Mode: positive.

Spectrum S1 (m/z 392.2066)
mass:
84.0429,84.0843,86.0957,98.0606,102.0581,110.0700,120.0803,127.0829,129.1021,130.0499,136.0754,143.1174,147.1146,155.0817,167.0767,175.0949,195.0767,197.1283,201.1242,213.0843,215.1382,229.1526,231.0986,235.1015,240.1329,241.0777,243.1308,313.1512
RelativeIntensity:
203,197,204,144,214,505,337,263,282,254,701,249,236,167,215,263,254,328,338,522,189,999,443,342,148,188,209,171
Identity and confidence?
Fragments with one fitting formula: 143.1174 C7H15N2O+, 136.0754 C8H10NO+, 130.0499 C5H8NO3+, 129.1021 C6H13N2O+, 120.0803 C8H10N+, 86.0957 C5H12N+. Often a marker: 136.0754 (tyrosine immonium), 120.0803 (phenylalanine immonium), 86.0957 (leucine or isoleucine immonium); isomers are possible. Formula: undetermined. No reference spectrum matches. Observed at 170 s.

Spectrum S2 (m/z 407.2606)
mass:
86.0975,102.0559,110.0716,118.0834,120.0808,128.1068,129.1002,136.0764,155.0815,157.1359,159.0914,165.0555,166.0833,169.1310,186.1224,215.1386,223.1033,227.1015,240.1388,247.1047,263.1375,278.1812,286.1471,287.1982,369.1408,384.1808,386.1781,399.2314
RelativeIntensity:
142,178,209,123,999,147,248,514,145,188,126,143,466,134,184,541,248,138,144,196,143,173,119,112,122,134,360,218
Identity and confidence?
Fragments with one fitting formula: 159.0914 C10H11N2+, 155.0815 C7H11N2O2+, 128.1068 C7H14NO+, 120.0808 C8H10N+. Often a marker: 120.0808 (phenylalanine immonium); isomers are possible. Formula: undetermined. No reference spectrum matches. Observed at 223 s.

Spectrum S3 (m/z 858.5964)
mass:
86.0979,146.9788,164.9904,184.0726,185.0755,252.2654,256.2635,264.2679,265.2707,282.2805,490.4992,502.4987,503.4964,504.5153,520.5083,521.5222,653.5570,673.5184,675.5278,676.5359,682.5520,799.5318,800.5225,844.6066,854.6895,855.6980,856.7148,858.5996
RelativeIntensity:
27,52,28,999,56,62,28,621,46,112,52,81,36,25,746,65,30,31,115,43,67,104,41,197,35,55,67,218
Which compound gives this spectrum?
Best ion formula, uncertain: C50H85NO8P+. This scan alone may not settle the call. Estimated probability 0.74. Observed at 653 s.
Peaks: 264.2679 C18H34N+; 520.5083 C34H66NO2+; 800.5225 C46H75NO8P+ loss of C4H10; 858.5996 C50H85NO8P+ precursor

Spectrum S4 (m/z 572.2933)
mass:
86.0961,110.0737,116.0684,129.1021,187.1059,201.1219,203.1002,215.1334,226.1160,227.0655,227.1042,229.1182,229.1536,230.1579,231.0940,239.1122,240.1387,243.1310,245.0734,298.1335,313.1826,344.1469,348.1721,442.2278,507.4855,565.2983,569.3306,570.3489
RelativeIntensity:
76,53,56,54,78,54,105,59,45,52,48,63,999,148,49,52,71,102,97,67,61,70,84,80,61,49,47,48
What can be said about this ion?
Fragments with one fitting formula: 129.1021 C6H13N2O+, 86.0961 C5H12N+. Formula: undetermined. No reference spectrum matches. Observed at 178 s.

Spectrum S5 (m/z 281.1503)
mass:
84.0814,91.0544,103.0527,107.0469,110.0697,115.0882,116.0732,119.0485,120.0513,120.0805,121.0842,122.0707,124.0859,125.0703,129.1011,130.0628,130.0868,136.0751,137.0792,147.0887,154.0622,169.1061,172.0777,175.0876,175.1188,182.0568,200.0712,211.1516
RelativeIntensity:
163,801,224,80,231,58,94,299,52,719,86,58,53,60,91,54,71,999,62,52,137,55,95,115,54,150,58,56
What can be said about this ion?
Tentatively Tyrosyl-Valine, CC(C)C(NC(=O)C(N)Cc1ccc(O)cc1)C(=O)O or a related isomer (C14H20N2O4, [M+H]+). Class: Carboxylic acids and derivatives. Estimated probability 0.50. Observed at 32 s.
Peaks: 84.0814 C5H10N+ loss of C9H11NO4; 91.0544 C7H7+ loss of C7H14N2O4; 119.0485 C8H7O+ loss of C6H14N2O3; 120.0805 C8H10N+ loss of C6H11NO4; 125.0703 C6H9N2O+ loss of C8H12O3; 129.1011 C6H13N2O+ loss of C8H8O3; 130.0868 C6H12NO2+ loss of C8H9NO2; 136.0751 C8H10NO+ loss of C6H11NO3; 154.0622 C8H10O3+•; 182.0568 C9H10O4+•

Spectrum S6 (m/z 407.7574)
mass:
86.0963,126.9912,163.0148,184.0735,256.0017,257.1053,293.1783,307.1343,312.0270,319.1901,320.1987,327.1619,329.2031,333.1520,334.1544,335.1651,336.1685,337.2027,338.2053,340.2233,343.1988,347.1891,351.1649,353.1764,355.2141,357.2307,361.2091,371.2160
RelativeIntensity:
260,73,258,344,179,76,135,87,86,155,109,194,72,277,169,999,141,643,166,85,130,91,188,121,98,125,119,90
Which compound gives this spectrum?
Fragments with one fitting formula: 86.0963 C5H12N+. Formula: undetermined. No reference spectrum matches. Observed at 804 s.

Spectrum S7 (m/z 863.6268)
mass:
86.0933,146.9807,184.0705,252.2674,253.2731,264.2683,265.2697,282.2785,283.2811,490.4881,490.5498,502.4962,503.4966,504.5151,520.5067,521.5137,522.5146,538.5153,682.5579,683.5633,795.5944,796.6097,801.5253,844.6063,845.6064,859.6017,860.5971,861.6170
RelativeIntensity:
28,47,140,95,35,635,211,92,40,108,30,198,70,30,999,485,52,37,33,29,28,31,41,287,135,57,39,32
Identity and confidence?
Probably Hex2Cer 34:1;O2, C46H87NO13, as [M+H]+. The selected precursor is its M+1 isotope peak. Estimated probability 0.81. Observed at 651 s.

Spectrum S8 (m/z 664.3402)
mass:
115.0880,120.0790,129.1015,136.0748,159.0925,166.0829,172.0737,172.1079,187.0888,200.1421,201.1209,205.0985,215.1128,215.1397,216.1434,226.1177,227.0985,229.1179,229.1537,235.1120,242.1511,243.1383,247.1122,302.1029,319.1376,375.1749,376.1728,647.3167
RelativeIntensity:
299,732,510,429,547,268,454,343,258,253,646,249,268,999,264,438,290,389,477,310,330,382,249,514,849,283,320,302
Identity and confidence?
Fragments with one fitting formula: 172.1079 C7H14N3O2+, 129.1015 C6H13N2O+. Formula: undetermined. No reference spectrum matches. Observed at 215 s.

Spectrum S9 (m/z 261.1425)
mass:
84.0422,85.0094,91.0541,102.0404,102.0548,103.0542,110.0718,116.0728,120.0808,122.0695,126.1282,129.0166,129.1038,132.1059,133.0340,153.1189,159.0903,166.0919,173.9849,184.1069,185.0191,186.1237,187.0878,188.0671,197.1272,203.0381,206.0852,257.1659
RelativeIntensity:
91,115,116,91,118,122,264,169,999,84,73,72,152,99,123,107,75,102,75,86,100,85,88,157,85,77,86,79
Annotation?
Fragments with one fitting formula: 120.0808 C8H10N+, 103.0542 C8H7+, 102.0548 C4H8NO2+, 91.0541 C7H7+. Often a marker: 120.0808 (phenylalanine immonium); isomers are possible. Formula: undetermined. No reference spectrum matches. Observed at 167 s.

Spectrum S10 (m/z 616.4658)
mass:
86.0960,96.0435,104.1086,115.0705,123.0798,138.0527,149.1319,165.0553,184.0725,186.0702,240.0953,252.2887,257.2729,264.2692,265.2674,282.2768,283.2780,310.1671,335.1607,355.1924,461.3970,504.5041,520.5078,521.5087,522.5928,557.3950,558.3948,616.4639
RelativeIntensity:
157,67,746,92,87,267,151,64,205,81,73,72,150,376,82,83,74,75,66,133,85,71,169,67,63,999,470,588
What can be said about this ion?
Best ion formula, uncertain: C32H68NNaO6P+. Observed at 545 s.

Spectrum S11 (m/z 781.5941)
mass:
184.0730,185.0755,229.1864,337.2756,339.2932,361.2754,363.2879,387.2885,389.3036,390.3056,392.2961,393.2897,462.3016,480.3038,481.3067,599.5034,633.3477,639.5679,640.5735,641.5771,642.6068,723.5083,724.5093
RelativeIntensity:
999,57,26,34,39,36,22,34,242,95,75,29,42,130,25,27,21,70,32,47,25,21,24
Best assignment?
Best ion formula, uncertain: C45H83NO7P+. Observed at 413 s.

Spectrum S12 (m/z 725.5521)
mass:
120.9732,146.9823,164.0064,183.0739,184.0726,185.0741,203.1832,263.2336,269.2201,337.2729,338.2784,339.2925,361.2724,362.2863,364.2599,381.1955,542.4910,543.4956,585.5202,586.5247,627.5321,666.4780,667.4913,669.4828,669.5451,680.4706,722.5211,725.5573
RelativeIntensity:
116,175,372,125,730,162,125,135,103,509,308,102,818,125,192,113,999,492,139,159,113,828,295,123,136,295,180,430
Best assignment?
Losses from the precursor: C3H9N to 666.4780. Formula: undetermined. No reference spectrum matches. Observed at 735 s.

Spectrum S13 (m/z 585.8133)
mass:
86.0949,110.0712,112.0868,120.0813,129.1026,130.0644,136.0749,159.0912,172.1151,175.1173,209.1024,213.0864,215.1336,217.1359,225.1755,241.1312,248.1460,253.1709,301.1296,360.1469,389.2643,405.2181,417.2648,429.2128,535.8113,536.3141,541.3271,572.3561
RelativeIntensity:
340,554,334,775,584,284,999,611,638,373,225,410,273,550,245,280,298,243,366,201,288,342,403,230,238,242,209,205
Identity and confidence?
Fragments with one fitting formula: 159.0912 C10H11N2+, 136.0749 C8H10NO+, 130.0644 C9H8N+, 112.0868 C5H10N3+, 110.0712 C5H8N3+. Often a marker: 159.0912 (tryptophan immonium), 136.0749 (tyrosine immonium), 130.0644 (indole methylene); isomers are possible. Formula: undetermined. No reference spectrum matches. Observed at 805 s.

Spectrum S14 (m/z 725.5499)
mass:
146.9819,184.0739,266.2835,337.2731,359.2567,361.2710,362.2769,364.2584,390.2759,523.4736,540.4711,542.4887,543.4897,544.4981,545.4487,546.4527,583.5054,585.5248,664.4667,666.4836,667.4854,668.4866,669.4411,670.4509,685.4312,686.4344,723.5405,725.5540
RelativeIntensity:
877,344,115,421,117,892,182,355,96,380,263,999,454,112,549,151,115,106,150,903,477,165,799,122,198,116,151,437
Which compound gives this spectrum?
Formula: undetermined. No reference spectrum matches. Observed at 793 s.

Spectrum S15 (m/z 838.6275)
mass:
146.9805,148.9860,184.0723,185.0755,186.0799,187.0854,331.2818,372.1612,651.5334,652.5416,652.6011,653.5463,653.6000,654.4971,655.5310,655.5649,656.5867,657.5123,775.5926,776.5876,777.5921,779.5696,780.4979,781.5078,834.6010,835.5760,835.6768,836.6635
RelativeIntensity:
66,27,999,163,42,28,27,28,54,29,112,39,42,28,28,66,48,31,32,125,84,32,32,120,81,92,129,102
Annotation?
Tentatively the lipid PC 40:4 (C48H88NO8P, [M+H]+). Estimated probability 0.58. Observed at 583 s.
Peaks: 652.6011 C44H78NO2+ loss of C4H11O6P; 655.5649 C43H75O4+ loss of C5H14NO4P

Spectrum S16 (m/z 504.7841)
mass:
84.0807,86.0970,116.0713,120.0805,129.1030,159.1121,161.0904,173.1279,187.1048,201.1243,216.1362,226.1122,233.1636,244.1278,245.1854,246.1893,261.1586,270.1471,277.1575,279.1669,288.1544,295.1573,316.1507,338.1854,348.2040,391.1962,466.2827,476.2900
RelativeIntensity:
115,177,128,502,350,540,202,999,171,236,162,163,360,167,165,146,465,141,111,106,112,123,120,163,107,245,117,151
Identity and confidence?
Fragments with one fitting formula: 173.1279 C8H17N2O2+, 159.1121 C7H15N2O2+, 120.0805 C8H10N+, 84.0807 C5H10N+. Often a marker: 120.0805 (phenylalanine immonium); isomers are possible. Formula: undetermined. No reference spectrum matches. Observed at 277 s.

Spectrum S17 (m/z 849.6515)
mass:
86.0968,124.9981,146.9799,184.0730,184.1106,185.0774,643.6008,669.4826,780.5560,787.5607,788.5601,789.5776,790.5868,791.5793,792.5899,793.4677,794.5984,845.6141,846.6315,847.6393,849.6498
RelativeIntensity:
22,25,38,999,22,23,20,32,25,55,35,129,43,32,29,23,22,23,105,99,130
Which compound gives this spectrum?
Tentatively the lipid PC O-42:6 (C50H90NO7P, [M+H]+). The selected precursor is its M+1 isotope peak. Estimated probability 0.68. Observed at 788 s.

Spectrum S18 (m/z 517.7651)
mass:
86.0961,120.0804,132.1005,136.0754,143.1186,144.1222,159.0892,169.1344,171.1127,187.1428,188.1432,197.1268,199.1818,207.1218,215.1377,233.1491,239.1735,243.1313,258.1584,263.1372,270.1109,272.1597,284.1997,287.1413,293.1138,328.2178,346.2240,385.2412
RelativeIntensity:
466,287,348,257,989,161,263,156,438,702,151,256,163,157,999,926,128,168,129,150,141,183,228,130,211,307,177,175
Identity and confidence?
Fragments with one fitting formula: 171.1127 C8H15N2O2+, 136.0754 C8H10NO+, 120.0804 C8H10N+, 86.0961 C5H12N+. Often a marker: 136.0754 (tyrosine immonium), 120.0804 (phenylalanine immonium), 86.0961 (leucine or isoleucine immonium); isomers are possible. Formula: undetermined. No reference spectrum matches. Observed at 247 s.

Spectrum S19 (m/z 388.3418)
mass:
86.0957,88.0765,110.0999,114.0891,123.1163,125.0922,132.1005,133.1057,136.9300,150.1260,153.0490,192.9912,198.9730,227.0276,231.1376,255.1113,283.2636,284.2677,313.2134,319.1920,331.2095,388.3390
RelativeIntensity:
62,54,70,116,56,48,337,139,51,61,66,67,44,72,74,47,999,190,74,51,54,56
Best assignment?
Fragments with one fitting formula: 123.1163 C9H15+, 86.0957 C5H12N+. Formula: undetermined. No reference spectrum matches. Observed at 443 s.

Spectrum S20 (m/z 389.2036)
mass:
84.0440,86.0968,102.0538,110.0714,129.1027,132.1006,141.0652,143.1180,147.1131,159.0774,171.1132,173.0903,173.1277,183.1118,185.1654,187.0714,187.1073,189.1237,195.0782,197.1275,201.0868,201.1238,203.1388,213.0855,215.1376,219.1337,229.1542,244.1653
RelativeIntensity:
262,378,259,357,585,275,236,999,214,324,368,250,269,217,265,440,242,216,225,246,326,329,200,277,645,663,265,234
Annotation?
Fragments with one fitting formula: 173.1277 C8H17N2O2+, 143.1180 C7H15N2O+, 141.0652 C6H9N2O2+, 110.0714 C5H8N3+, 84.0440 C4H6NO+. Often a marker: 110.0714 (histidine immonium), 84.0440 (glutamate or glutamine fragment); isomers are possible. Formula: undetermined. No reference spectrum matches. Observed at 33 s.

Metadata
Sample origin: Homo sapiens
MS platform: maXis
Study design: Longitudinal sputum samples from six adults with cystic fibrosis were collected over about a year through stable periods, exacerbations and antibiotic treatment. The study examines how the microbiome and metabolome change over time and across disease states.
Sample: method: Bruker maXis Impact II, C18 reversed-phase LC-MS/MS; clinical group: cystic fibrosis; extract: ethyl acetate and methanol; material: sputum
Study: Longitudinal CF Sputum Samples
Repository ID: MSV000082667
